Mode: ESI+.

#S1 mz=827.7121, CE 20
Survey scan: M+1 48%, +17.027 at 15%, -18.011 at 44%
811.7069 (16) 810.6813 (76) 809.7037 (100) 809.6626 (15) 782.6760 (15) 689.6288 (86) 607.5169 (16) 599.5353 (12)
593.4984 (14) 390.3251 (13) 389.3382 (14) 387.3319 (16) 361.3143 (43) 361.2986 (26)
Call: Losses from the precursor: NH3 to 810.6813, H2O to 809.7037. No confident formula. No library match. Retention 6.4 min.

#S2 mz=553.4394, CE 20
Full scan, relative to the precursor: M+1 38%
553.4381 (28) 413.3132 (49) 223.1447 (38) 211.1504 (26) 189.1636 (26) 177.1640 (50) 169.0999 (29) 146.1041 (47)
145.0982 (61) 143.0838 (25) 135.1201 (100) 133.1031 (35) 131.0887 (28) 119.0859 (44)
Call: Tentative composition C40H57O+. This scan alone may not settle the call. Much of the strong signal is not assigned to this ion. Retention 6.5 min.

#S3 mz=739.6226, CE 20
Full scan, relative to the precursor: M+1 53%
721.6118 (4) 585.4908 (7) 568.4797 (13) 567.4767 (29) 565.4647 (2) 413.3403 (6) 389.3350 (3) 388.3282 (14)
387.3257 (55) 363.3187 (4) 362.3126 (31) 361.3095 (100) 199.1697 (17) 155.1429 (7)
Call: Ranked ion formulas (unconfirmed): C47H84N2O2P+, score 0.10. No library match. Retention 6.5 min.

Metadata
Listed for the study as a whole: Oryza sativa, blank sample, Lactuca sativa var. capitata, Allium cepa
Acquired on: Waters Xevo G2 Q-Tof
Sample: organism: Houttuynia cordata; tissue: shoot system
Dataset: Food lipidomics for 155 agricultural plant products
